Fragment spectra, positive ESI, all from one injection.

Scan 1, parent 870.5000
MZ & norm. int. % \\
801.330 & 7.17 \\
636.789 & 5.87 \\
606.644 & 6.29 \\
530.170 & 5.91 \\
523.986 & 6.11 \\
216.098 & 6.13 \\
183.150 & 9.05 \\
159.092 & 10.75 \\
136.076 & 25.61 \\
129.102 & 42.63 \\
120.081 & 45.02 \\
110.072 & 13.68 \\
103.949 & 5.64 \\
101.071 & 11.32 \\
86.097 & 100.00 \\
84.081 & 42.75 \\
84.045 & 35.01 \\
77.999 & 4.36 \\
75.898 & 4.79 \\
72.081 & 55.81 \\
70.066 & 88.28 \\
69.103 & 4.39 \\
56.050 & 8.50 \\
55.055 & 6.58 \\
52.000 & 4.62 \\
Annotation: By mass alone: 159.092 C10H11N2+, 136.076 C8H10NO+, 120.081 C8H10N+, 101.071 C4H9N2O+, 86.097 C5H12N+, 84.081 C5H10N+, 84.045 C4H6NO+, 72.081 C4H10N+, 70.066 C4H8N+, 56.050 C3H6N+, 55.055 C4H7+. Elutes at 331 s.

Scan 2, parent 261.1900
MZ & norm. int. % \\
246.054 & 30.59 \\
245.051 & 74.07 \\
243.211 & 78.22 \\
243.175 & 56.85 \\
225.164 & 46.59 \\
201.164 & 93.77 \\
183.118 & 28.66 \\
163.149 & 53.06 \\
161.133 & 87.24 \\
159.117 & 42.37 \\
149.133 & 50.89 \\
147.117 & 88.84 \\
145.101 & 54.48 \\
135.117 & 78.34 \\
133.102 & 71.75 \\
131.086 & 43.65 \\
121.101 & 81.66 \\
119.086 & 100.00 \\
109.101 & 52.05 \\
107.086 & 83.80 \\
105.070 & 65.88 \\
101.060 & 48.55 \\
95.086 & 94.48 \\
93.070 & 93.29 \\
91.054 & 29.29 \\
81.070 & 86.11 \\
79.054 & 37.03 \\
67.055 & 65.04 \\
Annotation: By mass alone: 101.060 C5H9O2+. Elutes at 336 s.

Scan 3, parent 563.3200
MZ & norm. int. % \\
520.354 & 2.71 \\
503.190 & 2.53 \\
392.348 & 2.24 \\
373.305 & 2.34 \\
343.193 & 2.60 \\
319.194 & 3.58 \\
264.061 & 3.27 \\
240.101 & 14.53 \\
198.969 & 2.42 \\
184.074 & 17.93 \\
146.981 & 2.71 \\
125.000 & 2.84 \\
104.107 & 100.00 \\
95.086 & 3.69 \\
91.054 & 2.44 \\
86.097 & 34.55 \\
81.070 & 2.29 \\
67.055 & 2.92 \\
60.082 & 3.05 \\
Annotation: By mass alone: 104.107 C5H14NO+, 86.097 C5H12N+. Elutes at 357 s.

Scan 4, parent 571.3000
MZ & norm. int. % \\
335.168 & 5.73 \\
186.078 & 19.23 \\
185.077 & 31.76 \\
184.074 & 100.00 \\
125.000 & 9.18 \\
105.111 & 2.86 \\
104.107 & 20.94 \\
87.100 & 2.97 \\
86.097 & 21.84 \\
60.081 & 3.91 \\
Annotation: Best ion formula, uncertain: C24H48N2O11P+. Estimated probability 0.63. Elutes at 357 s.
Peaks:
- m/z 86.097 C5H12N+
- m/z 104.107 C5H14NO+
- m/z 125.000 C2H6O4P+
- m/z 184.074 C5H15NO4P+

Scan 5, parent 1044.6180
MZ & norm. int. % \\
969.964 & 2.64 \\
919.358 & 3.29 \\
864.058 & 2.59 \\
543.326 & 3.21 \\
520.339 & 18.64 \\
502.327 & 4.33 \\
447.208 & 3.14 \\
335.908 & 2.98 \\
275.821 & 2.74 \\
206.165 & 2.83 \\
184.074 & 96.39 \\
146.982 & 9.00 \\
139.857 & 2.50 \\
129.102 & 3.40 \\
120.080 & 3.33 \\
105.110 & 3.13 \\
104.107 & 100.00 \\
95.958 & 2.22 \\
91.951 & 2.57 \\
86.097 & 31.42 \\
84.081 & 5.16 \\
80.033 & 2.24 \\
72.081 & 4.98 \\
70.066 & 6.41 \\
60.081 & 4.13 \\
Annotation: By mass alone: 104.107 C5H14NO+, 86.097 C5H12N+, 84.081 C5H10N+, 70.066 C4H8N+. Elutes at 359 s.

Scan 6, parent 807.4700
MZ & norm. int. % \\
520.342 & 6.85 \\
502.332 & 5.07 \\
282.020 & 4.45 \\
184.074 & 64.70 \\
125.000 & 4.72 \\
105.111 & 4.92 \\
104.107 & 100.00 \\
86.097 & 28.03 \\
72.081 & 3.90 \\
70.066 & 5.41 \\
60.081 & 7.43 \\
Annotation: By mass alone: 104.107 C5H14NO+, 86.097 C5H12N+, 70.066 C4H8N+, 60.081 C3H10N+. Elutes at 360 s.

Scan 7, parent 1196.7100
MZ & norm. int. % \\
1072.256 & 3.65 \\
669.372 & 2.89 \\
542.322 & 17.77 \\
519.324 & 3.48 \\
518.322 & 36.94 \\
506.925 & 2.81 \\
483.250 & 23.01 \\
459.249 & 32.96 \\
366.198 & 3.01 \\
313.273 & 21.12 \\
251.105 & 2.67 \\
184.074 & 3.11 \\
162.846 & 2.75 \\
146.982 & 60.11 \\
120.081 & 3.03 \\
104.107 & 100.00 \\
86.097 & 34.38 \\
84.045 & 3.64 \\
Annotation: By mass alone: 104.107 C5H14NO+, 86.097 C5H12N+. Elutes at 366 s.

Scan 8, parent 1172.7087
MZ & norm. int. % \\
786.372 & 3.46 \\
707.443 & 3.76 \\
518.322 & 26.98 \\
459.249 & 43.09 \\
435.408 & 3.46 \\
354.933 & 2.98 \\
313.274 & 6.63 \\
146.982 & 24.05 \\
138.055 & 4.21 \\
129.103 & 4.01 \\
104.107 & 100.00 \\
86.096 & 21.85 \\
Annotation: By mass alone: 104.107 C5H14NO+, 86.096 C5H12N+. Elutes at 368 s.

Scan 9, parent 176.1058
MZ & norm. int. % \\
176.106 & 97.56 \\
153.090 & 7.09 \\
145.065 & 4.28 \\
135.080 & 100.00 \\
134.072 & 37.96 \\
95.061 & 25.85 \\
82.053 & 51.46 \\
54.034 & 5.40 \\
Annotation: By mass alone: 134.072 C7H8N3+, 54.034 C3H4N+. Elutes at 627 s.

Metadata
Sample origin: Mus musculus
Mass spectrometer: Q Exactive
Preparation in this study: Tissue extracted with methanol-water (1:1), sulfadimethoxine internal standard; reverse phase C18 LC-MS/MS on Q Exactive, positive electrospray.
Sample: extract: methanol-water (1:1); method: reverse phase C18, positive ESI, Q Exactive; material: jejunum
Project: ABX 3D Mouse Plates 1-16
MassIVE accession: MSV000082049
